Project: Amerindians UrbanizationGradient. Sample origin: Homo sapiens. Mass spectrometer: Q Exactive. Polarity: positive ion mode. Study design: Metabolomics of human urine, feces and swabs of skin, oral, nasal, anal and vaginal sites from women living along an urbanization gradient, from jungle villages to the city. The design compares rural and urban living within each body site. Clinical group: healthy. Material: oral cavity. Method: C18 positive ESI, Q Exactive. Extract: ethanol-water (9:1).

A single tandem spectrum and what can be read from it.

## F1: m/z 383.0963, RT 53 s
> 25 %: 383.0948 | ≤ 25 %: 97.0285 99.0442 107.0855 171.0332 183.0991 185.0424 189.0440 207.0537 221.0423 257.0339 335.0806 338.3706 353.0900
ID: The ion is C15H20NaO10+. This scan alone may not settle the call.
